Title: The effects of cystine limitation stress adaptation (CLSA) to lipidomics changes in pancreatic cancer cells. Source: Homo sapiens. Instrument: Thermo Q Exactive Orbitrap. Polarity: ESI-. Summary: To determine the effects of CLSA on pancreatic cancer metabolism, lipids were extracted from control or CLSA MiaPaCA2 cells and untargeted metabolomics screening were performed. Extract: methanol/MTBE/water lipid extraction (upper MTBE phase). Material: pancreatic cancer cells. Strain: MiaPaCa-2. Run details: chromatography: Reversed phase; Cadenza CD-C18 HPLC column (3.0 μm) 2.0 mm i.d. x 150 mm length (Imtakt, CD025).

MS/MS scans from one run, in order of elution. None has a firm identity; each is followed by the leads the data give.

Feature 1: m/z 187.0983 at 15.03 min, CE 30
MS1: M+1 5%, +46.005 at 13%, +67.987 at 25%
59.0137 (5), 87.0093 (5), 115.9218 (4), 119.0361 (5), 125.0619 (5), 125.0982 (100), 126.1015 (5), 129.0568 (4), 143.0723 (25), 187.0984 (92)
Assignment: Best ion formula, uncertain: C9H15O4-. The call may need more than this one scan. (p = 0.68).
Assigned peaks: 59.0137 C2H3O2- | 87.0093 C3H3O3- | 119.0361 C4H7O4- loss of C5H8 | 125.0619 C7H9O2- loss of C2H6O2 | 125.0982 C8H13O- loss of CH2O3 | 129.0568 C6H9O3- loss of C3H6O | 143.0723 C7H11O3- loss of C2H4O | 187.0984 C9H15O4- (precursor)

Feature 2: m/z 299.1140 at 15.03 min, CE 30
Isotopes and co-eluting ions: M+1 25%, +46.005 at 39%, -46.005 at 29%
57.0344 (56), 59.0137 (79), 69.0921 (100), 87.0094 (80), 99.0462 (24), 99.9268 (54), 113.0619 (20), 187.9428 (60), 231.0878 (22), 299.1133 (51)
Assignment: Best ion formula, uncertain: C14H19O7-. A better scan would help confirm this. (p = 0.79).
Assigned peaks: 57.0344 C3H5O- | 59.0137 C2H3O2- | 87.0094 C3H3O3- | 99.0462 C5H7O2- | 113.0619 C6H9O2- | 231.0878 C10H15O6- loss of C4H4O | 299.1133 C14H19O7- (precursor)

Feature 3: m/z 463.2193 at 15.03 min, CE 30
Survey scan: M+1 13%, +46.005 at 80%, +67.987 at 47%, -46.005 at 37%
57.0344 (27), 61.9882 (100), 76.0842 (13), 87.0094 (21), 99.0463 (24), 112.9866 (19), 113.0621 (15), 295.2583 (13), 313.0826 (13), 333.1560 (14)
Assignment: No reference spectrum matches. Formula: undetermined. By mass alone: 87.0094 C3H3O3-, 57.0344 C3H5O-.

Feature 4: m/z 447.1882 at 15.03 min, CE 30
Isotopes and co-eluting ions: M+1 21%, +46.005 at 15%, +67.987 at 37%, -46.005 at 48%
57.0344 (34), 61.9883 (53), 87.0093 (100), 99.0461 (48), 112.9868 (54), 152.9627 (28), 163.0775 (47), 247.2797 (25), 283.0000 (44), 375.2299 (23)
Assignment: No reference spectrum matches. Formula: undetermined. By mass alone: 87.0093 C3H3O3-, 57.0344 C3H5O-.

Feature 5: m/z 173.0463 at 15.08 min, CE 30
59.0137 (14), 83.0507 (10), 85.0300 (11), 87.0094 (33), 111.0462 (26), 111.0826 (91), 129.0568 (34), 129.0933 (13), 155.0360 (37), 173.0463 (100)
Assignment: Ion formula C7H9O5-; adduct and structure open. (p = 0.91) The spectrum may be mixed.
Assigned peaks: 59.0137 C2H3O2- | 83.0507 C5H7O- loss of C2H2O4 | 85.0300 C4H5O2- loss of C3H4O3 | 87.0094 C3H3O3- loss of C4H6O2 | 111.0462 C6H7O2- loss of CH2O3 | 129.0568 C6H9O3- loss of CO2 | 155.0360 C7H7O4- loss of H2O | 173.0463 C7H9O5- (precursor)

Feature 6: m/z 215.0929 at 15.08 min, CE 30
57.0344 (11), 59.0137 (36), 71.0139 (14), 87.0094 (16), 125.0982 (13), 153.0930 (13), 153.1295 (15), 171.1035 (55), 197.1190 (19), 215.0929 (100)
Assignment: Best ion formula, uncertain: C10H15O5-. (p = 0.84) The spectrum may be mixed.
Assigned peaks: 57.0344 C3H5O- | 59.0137 C2H3O2- | 71.0139 C3H3O2- | 87.0094 C3H3O3- | 125.0982 C8H13O- loss of C2H2O4 | 153.0930 C9H13O2- loss of CH2O3 | 171.1035 C9H15O3- loss of CO2 | 215.0929 C10H15O5- (precursor)

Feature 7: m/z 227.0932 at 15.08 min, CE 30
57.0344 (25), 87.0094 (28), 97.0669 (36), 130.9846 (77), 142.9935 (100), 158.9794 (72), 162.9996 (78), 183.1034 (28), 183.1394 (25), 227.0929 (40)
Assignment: Best ion formula, uncertain: C11H15O5-. This ion alone may not settle the call. The spectrum may be mixed.

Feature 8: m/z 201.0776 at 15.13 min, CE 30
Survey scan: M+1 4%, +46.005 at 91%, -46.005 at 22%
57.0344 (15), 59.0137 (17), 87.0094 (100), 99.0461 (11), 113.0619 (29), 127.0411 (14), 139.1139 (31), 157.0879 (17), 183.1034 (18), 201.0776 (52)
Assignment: Best ion formula, uncertain: C9H13O5-. (p = 0.85).
Assigned peaks: 57.0344 C3H5O- | 59.0137 C2H3O2- | 87.0094 C3H3O3- | 99.0461 C5H7O2- | 127.0411 C6H7O3- loss of C3H6O2 | 157.0879 C8H13O3- loss of CO2 | 201.0776 C9H13O5- (precursor)

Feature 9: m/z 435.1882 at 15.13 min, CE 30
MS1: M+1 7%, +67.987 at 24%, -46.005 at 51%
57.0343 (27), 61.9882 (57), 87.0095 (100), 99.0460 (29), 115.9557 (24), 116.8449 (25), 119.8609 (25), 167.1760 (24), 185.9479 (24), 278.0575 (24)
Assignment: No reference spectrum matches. Ranked ion formulas (unconfirmed): C20H27N4O7- 0.12. By mass alone: 99.0460 C5H7O2-, 87.0095 C3H3O3-, 57.0343 C3H5O-.

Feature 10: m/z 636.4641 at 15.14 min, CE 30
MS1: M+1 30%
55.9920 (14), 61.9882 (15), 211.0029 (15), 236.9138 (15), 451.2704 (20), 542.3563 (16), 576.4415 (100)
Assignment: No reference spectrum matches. Ranked ion formulas (unconfirmed): C33H67NO8P- 0.31. Neutral losses: C2H4O2 to 576.4415.

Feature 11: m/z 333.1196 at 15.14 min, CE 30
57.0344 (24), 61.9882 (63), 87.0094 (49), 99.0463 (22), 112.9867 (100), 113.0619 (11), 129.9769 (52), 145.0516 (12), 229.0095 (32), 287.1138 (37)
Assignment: Best ion formula, uncertain: C14H21O9-. This ion alone may not settle the call. The spectrum may be mixed.

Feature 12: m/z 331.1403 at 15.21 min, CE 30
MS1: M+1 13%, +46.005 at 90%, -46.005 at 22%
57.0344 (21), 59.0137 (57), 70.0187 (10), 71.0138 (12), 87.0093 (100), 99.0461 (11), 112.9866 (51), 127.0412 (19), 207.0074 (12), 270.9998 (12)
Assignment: Best ion formula, uncertain: C15H23O8-. A better scan would help confirm this. (p = 0.73).
Assigned peaks: 57.0344 C3H5O- | 59.0137 C2H3O2- | 71.0138 C3H3O2- | 87.0093 C3H3O3- | 99.0461 C5H7O2- | 127.0412 C6H7O3-

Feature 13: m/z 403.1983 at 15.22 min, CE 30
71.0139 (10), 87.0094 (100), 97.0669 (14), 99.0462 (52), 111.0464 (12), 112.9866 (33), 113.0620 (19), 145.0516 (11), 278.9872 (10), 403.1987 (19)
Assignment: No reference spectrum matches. Formula: undetermined. By mass alone: 87.0094 C3H3O3-, 71.0139 C3H3O2-. The spectrum may be mixed.

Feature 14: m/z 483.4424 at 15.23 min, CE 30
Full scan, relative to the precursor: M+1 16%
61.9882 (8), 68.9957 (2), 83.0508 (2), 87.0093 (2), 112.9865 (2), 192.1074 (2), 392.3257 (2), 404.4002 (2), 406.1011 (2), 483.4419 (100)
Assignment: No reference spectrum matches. Formula: undetermined. By mass alone: 87.0093 C3H3O3-, 83.0508 C5H7O-.

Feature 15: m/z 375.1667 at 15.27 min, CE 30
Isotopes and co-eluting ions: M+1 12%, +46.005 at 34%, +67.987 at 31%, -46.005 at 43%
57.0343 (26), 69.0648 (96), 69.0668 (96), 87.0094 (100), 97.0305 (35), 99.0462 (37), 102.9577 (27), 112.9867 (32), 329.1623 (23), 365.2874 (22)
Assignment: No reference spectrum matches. Formula: undetermined. Neutral losses: CH2O2 to 329.1623. By mass alone: 87.0094 C3H3O3-, 57.0343 C3H5O-.

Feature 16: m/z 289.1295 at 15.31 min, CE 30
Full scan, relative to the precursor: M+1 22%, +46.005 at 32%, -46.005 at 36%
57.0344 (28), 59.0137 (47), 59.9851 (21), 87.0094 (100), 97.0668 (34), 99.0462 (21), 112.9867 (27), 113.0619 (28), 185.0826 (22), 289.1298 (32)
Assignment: Best ion formula, uncertain: C13H21O7-. (p = 0.72).
Assigned peaks: 57.0344 C3H5O- | 59.0137 C2H3O2- | 87.0094 C3H3O3- | 97.0668 C6H9O- | 99.0462 C5H7O2- | 185.0826 C9H13O4- | 289.1298 C13H21O7- (precursor)

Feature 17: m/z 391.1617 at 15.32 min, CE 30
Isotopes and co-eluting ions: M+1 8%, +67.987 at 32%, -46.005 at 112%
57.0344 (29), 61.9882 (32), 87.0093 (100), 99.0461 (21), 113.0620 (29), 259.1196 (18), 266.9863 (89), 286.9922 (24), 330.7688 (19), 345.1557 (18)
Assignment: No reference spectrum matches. Formula: undetermined. Neutral losses: CH2O2 to 345.1557, C5H8O4 to 259.1196. By mass alone: 87.0093 C3H3O3-, 57.0344 C3H5O-.

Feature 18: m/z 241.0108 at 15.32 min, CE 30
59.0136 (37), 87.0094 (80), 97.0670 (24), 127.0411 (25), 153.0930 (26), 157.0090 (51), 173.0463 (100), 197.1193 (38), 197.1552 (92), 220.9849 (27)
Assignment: Best ion formula, uncertain: C6H10O8P-. May be an in-source fragment. The spectrum may be mixed.

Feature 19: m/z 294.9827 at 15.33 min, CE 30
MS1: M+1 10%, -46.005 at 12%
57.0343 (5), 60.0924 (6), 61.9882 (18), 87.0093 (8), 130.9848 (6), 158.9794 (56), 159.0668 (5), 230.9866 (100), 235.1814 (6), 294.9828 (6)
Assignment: Reads as inorganic or metal-containing ion. (p = 0.80)

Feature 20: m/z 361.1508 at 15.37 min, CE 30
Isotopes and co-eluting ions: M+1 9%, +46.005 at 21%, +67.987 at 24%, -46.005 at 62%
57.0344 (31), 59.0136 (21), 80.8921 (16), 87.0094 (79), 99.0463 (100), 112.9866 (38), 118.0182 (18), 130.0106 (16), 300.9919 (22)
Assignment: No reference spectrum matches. Formula: undetermined. By mass alone: 87.0094 C3H3O3-, 59.0136 C2H3O2-, 57.0344 C3H5O-.

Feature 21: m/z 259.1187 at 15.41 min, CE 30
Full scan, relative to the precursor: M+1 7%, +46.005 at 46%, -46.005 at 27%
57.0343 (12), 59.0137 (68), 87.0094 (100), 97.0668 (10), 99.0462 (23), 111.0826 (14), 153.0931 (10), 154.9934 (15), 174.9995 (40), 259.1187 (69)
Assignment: Best ion formula, uncertain: C12H19O6-. (p = 0.82).
Assigned peaks: 57.0343 C3H5O- | 59.0137 C2H3O2- | 87.0094 C3H3O3- | 97.0668 C6H9O- | 99.0462 C5H7O2- | 111.0826 C7H11O- | 153.0931 C9H13O2- | 259.1187 C12H19O6- (precursor)

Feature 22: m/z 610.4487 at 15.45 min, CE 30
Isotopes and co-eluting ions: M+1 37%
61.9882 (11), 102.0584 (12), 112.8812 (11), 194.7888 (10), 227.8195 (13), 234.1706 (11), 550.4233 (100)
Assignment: Best ion formula, uncertain: C38H60NO5-.

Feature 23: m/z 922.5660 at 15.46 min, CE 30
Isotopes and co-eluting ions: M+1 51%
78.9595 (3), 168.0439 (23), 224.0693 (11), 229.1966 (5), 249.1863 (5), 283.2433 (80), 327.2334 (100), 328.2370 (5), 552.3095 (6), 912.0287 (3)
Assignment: Probably PC 44:12, C52H80NO8P, as [M+HCOO]-. (p = 0.85).
Assigned peaks: 168.0439 C4H11NO4P- | 224.0693 C7H15NO5P- | 229.1966 C17H25- | 249.1863 C16H25O2- | 283.2433 C21H31- | 327.2334 C22H31O2- | 552.3095 C29H47NO7P-

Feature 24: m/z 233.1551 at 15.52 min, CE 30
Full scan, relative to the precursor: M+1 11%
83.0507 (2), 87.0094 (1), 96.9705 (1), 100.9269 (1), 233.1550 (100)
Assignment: Best ion formula, uncertain: C15H21O2-.

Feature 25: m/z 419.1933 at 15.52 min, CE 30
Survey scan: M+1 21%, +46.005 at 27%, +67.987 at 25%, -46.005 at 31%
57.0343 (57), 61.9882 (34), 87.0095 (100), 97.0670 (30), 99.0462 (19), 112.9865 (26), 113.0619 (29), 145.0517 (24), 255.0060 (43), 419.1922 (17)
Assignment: Likely magnesium adduct ion: MgC18H34NO6Cl-. (p = 0.55)

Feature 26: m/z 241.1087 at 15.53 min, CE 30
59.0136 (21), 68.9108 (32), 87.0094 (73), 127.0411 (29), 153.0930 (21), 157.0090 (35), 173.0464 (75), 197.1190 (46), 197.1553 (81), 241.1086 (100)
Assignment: Best ion formula, uncertain: C12H17O5-. This ion alone may not settle the call. (p = 0.56) The spectrum may be mixed.
Assigned peaks: 59.0136 C2H3O2- | 87.0094 C3H3O3- | 127.0411 C6H7O3- | 153.0930 C9H13O2- loss of C3H4O3 | 173.0464 C7H9O5- loss of C5H8 | 197.1190 C11H17O3- loss of CO2 | 241.1086 C12H17O5- (precursor)

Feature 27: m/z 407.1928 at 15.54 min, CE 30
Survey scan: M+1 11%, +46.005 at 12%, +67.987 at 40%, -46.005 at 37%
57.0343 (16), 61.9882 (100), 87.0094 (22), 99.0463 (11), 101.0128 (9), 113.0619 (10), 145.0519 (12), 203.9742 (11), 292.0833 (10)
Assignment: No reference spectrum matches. Formula: undetermined. By mass alone: 87.0094 C3H3O3-, 57.0343 C3H5O-.

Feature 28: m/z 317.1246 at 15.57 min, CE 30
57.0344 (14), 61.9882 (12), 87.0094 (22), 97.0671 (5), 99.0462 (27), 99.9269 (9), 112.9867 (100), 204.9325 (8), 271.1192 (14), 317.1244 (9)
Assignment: Best ion formula, uncertain: C14H21O8-. This ion alone may not settle the call. The spectrum may be mixed.

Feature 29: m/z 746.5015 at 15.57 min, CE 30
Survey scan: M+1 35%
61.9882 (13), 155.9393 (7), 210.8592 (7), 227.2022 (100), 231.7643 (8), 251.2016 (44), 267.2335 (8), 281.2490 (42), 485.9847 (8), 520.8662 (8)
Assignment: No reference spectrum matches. Ranked ion formulas (unconfirmed): C46H68NO7- 0.53. Under C46H68NO7-: fragments: 281.2490 C18H33O2-, 267.2335 C17H31O2-, 251.2016 C16H27O2-, 227.2022 C14H27O2-.

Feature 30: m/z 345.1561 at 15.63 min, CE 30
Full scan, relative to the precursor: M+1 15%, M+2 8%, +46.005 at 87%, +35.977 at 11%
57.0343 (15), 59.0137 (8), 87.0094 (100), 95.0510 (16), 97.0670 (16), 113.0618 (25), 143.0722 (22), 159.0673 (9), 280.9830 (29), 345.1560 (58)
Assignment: Best ion formula, uncertain: C16H25O8-. The call may need more than this one scan. (p = 0.63).
Assigned peaks: 57.0343 C3H5O- | 59.0137 C2H3O2- | 87.0094 C3H3O3- | 95.0510 C6H7O- | 113.0618 C6H9O2- | 143.0722 C7H11O3- | 159.0673 C7H11O4- | 345.1560 C16H25O8- (precursor)
